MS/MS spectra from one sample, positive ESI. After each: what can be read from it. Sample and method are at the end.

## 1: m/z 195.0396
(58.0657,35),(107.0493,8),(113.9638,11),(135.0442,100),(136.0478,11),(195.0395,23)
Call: Unknown. tR 220 s.

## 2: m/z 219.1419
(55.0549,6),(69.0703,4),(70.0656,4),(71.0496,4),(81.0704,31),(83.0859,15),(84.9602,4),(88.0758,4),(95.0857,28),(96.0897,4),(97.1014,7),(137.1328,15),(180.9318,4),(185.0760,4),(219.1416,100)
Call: Low-mass fragments fit 97.1014 C7H13+, 83.0859 C6H11+, 71.0496 C4H7O+, 69.0703 C5H9+, 55.0549 C4H7+. tR 213 s.

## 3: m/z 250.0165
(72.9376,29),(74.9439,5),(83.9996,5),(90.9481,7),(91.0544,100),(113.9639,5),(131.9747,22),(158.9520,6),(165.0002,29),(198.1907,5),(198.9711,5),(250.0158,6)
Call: Low-mass fragments fit 91.0544 C7H7+. Tentative formulas, best first: C11H8NO4S+ (score 0.39, explains 48%). tR 179 s.

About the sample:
Species: Homo sapiens
Mass spectrometer: Q Exactive
Study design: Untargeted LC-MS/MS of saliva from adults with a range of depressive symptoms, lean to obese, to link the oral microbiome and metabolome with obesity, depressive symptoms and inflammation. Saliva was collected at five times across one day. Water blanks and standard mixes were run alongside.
This injection: extract: 80% methanol; time: 10:00 h; material: saliva
Dataset: SEED - Saliva Dataset
Tags: saliva, human, SEED
